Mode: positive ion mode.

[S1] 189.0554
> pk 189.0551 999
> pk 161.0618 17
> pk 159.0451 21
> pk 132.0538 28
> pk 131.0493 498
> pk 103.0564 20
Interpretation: Ion formula probably C11H9O3+. This scan alone may not settle the call. RT = 6.3 min

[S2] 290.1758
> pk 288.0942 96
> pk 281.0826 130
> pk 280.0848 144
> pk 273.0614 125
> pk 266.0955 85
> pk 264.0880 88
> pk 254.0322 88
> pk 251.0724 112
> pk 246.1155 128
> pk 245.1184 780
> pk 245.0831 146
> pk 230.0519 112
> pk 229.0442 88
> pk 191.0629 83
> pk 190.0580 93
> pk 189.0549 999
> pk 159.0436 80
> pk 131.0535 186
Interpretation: Precursor loses C2H7N to 245.1184. Ion formula probably C17H24NO3+. RT = 6.3 min

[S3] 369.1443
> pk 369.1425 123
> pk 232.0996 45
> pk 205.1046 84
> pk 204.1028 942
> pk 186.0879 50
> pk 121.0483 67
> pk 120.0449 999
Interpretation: Peaks explained: 204.1028 C12H14NO2+, 120.0449 C7H6NO+. Likely formula C20H20N2O5 ([M+H]+, ion C20H21N2O5+). RT = 6.4 min

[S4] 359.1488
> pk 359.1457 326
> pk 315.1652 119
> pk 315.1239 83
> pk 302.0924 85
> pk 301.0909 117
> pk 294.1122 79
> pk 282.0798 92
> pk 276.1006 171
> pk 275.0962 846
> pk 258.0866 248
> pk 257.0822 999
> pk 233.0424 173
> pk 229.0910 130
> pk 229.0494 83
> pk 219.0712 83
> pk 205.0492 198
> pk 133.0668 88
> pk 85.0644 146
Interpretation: Main product ions: 257.0822 C15H13O4+, 205.0492 C11H9O4+. Likely formula C20H22O6 ([M+H]+, ion C20H23O6+). RT = 6.4 min

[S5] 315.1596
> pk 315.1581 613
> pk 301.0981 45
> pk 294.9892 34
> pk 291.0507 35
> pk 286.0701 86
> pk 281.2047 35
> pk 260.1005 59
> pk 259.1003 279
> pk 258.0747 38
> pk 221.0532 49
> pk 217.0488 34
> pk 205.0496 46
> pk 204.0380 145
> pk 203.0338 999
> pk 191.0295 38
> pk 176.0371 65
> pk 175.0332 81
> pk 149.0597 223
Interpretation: Likely formula C19H22O4 ([M+H]+, ion C19H23O4+). This scan alone may not settle the call. RT = 6.4 min.
Possible structures for C19H22O4 [M+H]+ (probability): Eriosemation, CC(C)=CCc1c(O)c(CC=C(C)C)c2occc(=O)c2c1O: 0.31 | 6,8-dihydroxy-5,7-bis(3-methylbut-2-enyl)chromen-4-one, CC(C)=CCc1c(O)c(CC=C(C)C)c2c(=O)ccoc2c1O: 0.07 | 6,7-dihydroxy-5,8-bis(3-methylbut-2-enyl)chromen-2-one, CC(C)=CCc1c(O)c(O)c(CC=C(C)C)c2oc(=O)ccc12: 0.05 | not listed: 0.57

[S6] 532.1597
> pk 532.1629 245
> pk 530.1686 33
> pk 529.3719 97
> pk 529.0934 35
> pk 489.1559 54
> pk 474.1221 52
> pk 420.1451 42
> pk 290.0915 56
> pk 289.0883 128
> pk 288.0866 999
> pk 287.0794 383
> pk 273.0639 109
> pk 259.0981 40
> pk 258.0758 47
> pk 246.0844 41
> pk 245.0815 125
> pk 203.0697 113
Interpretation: Peaks explained: 288.0866 C15H14NO5+, 245.0815 C14H13O4+. Likely formula C29H25NO9 ([M+H]+, ion C29H26NO9+). RT = 6.4 min.
Possible structures for C29H25NO9 [M+H]+ (probability): COc1cc(O)c2c(=O)c3ccc(O)c(OC4c5c(ccc6ccc(=O)oc56)OC(C)(C)C4O)c3n(C)c2c1: 0.45 | not listed: 0.55

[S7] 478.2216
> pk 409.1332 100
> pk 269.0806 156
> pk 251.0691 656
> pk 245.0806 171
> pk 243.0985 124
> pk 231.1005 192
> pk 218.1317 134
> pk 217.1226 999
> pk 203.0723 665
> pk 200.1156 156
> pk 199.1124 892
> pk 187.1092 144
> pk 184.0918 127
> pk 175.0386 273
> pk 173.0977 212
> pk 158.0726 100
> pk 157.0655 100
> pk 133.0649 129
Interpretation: Fragment formulas: 251.0691 C16H11O3+, 217.1226 C14H17O2+, 199.1124 C14H15O+, 175.0386 C10H7O3+. Ion formula probably C28H32NO6+. RT = 6.4 min

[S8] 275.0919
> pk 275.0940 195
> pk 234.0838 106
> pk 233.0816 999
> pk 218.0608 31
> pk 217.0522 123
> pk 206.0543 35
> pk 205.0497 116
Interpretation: Precursor loses C2H2O to 233.0816. Likely formula C15H14O5 ([M+H]+, ion C15H15O5+). This scan alone may not settle the call. RT = 6.4 min

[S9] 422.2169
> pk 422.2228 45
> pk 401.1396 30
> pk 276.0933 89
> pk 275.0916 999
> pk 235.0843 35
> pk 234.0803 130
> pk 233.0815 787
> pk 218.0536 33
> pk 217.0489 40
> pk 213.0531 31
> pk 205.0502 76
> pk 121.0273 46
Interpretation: Ion formula probably C22H32NO7+. RT = 6.4 min

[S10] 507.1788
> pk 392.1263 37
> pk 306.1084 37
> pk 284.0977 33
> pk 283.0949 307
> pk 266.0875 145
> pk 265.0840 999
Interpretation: Ion formula probably C30H28NaO6+. RT = 6.5 min

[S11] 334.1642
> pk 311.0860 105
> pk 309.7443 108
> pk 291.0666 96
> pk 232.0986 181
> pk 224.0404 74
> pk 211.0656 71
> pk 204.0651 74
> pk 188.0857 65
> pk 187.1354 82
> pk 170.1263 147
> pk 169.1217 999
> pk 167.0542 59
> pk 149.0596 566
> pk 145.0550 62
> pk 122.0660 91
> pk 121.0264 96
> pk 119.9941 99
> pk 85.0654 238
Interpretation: Assigned ions: 169.1217 C10H17O2+, 149.0596 C9H9O2+. Ion formula probably C18H24NO5+. RT = 6.5 min

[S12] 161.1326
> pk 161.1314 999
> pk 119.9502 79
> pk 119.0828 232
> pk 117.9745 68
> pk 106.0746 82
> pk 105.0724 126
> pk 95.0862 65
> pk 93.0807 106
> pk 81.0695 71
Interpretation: Ion formula C12H17+; adduct and structure open. This scan alone may not settle the call. RT = 6.6 min

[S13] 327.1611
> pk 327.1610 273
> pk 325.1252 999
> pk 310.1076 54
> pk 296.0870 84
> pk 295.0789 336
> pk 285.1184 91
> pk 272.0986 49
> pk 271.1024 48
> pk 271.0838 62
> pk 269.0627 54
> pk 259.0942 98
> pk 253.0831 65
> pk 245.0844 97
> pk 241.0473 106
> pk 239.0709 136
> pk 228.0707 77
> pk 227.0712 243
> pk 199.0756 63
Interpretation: Ion formula probably C20H23O4+. This scan alone may not settle the call. Some main peaks are unassigned, so the spectrum may be mixed. RT = 6.6 min

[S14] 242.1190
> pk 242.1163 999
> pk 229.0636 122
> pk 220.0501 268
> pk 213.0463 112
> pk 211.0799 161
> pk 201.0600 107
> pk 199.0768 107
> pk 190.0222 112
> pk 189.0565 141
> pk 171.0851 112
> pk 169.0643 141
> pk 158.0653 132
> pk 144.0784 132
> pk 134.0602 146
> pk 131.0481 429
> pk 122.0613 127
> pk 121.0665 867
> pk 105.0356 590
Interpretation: Ion formula probably C15H16NO2+. This scan alone may not settle the call. Some main peaks are unassigned, so the spectrum may be mixed. RT = 6.6 min

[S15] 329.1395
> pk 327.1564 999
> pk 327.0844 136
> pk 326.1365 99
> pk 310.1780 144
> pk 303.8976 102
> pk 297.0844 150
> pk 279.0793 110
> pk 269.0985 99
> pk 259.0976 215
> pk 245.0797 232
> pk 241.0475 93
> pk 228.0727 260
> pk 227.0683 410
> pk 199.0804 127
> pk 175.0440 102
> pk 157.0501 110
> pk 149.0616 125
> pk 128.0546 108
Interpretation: Ion formula probably C19H21O5+. This scan alone may not settle the call. Some main peaks are unassigned, so the spectrum may be mixed. RT = 6.6 min

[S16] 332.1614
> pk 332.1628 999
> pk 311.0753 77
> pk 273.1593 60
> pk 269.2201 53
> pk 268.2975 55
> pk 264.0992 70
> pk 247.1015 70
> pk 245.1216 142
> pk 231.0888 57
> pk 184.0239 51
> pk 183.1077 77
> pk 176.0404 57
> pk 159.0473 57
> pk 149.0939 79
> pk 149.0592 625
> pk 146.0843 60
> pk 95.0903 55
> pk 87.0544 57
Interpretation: Precursor loses C5H8 to 264.0992. [M+Na]+ of C20H23NO2, probably Hortiamide, CC(C)=CCOc1ccc(CCNC(=O)c2ccccc2)cc1. Likely class: Benzene and substituted derivatives. This ion alone may not settle the call. RT = 6.6 min

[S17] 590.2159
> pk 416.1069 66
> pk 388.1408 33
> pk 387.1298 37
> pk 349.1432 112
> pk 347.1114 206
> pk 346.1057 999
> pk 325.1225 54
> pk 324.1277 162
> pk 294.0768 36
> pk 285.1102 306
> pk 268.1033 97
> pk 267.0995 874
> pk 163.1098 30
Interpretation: Ion formula probably C34H33NNaO7+. RT = 6.6 min

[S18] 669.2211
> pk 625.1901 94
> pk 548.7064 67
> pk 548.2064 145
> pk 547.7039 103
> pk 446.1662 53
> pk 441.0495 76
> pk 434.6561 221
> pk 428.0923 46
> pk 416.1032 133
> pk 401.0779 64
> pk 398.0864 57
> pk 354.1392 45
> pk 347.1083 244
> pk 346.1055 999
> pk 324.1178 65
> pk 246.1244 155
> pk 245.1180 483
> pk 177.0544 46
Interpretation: Ion formula C38H34N2NaO8+; adduct and structure open. This scan alone may not settle the call. RT = 6.6 min

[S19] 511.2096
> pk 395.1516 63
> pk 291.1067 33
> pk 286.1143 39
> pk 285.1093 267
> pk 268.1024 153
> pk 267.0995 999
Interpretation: Ion formula probably C30H32NaO6+. RT = 6.7 min

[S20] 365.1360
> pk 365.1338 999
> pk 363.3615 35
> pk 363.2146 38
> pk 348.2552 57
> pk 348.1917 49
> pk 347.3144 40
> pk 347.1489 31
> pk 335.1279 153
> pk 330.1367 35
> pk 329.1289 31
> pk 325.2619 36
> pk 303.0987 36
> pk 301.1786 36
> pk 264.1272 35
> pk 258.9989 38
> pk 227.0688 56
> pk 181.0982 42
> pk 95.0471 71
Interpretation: Ion formula probably C20H22NaO5+. This ion alone may not settle the call. RT = 6.7 min

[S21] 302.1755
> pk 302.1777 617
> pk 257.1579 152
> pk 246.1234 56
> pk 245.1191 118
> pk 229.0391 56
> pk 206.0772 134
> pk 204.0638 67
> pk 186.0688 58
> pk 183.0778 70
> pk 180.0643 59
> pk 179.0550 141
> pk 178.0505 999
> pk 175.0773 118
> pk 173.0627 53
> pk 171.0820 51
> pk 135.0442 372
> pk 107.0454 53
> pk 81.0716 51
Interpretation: Fragment formulas: 204.0638 C11H10NO3+, 180.0643 C9H10NO3+, 178.0505 C9H8NO3+, 135.0442 C8H7O2+. Ion formula probably C18H24NO3+. RT = 6.7 min

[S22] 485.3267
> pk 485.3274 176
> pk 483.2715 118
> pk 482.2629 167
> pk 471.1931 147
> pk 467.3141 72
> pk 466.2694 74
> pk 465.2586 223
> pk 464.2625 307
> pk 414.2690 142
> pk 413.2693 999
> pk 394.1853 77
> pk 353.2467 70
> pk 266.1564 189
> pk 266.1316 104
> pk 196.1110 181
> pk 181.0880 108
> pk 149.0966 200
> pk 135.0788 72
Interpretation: Peaks explained: 467.3141 C30H43O4+, 413.2693 C26H37O4+, 149.0966 C10H13O+. Ion formula C30H45O5+; adduct and structure open. RT = 6.7 min

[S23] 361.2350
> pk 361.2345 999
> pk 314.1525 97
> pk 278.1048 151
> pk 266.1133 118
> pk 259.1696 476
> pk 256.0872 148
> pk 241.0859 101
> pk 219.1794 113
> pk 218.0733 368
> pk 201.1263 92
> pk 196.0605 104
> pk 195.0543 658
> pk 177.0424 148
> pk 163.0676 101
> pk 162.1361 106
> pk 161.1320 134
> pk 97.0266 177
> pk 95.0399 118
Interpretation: Ion formula probably C20H34NaO4+. This scan alone may not settle the call. Some main peaks are unassigned, so the spectrum may be mixed. RT = 6.7 min

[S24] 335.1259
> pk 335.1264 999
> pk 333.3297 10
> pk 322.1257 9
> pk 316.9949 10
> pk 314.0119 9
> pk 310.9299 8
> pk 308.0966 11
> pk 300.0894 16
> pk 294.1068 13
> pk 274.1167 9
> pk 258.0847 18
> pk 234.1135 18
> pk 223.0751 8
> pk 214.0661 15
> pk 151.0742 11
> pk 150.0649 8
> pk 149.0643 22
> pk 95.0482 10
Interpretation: Ion formula C19H20NaO4+; adduct and structure open. This ion alone may not settle the call. RT = 6.7 min

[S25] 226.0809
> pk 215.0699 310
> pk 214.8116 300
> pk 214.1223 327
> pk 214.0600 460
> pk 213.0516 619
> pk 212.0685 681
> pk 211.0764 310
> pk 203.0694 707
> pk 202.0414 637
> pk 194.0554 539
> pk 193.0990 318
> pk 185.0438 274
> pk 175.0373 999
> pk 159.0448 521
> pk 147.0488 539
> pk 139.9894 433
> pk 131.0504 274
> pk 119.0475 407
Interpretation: Precursor loses CH4O to 194.0554. No formula scored well. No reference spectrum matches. RT = 6.8 min

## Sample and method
Species: Citrus sinensis
Instrument: maXis 4G
Preparation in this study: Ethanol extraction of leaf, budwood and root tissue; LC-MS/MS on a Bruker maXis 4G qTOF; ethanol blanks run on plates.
Extract: ethanol
Genotype: rootstock Swingle
Health: Sick
Material: Roots
Strain: Valencia scion
Disease rating: 4.5
Setting: orchard grove
Project: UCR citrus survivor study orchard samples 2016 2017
